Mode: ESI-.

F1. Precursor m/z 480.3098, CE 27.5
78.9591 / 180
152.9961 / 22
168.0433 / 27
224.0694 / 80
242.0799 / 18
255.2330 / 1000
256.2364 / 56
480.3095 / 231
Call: C23H47NO7P-; most likely C23H48NO7P as [M-H]-. No structure assigned. Likely class: Glycerophospholipids.
Assigned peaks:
  480.3095: C23H47NO7P- precursor
  255.2330: C16H31O2-
  224.0694: C7H15NO5P-
  78.9591: O3P-
Possible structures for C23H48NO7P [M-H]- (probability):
  CCCCCCCCCCCCCCCC(=O)OCC(O)COP(=O)(O)OCCN(C)C 30%
  not listed 70%

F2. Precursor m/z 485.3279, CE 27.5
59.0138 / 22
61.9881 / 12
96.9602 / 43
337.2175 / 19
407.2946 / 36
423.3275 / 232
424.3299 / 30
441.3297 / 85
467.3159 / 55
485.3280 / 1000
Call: The ion is C30H45O5-.

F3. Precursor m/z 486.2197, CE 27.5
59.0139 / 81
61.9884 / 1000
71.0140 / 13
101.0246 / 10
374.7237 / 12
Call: Formula candidates: C19H36NO13-, score 0.83. By mass alone: 59.0139 C2H3O2-.

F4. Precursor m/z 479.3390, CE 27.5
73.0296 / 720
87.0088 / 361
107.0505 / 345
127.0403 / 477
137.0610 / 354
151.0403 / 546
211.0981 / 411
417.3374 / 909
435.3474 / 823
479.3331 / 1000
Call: By mass alone: 137.0610 C8H9O2-, 127.0403 C6H7O3-, 107.0505 C7H7O-, 87.0088 C3H3O3-, 73.0296 C3H5O2-.

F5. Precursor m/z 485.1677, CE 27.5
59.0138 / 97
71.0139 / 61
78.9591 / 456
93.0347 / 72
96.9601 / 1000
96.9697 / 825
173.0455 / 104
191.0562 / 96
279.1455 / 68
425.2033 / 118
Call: By mass alone: 93.0347 C6H5O-, 71.0139 C3H3O2-, 59.0138 C2H3O2-.

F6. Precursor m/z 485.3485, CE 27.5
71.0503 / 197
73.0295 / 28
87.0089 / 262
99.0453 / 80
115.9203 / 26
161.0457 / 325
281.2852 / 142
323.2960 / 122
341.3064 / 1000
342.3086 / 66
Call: Precursor loses C6H10O5 to 323.2960. By mass alone: 161.0457 C6H9O5-, 99.0453 C5H7O2-, 87.0089 C3H3O3-, 71.0503 C4H7O-. Commonly read as 161.0457 (hexose fragment), though other structures fit.

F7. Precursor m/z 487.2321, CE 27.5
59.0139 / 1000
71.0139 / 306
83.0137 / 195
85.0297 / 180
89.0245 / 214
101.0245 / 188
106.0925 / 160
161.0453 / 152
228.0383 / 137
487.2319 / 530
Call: By mass alone: 101.0245 C4H5O3-, 89.0245 C3H5O3-, 85.0297 C4H5O2-, 83.0137 C4H3O2-, 71.0139 C3H3O2-, 59.0139 C2H3O2-. Commonly read as 89.0245 (lactate), though other structures fit.

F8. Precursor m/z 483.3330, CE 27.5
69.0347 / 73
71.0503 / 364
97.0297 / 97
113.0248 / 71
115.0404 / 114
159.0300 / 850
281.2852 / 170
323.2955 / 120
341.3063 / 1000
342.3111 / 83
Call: Tentative composition C27H47O7-.
Assigned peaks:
  341.3063: C21H41O3-
  323.2955: C21H39O2-
  281.2852: C19H37O-
  159.0300: C6H7O5-
  115.0404: C5H7O3-
  113.0248: C5H5O3-
  97.0297: C5H5O2-
  71.0503: C4H7O-
  69.0347: C4H5O-

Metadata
Source given for the study: Ilex latifolia
Instrument: Q Exactive
Title: Reference metabolome of Ilex latifolia, several tissues, redundant spectra removed
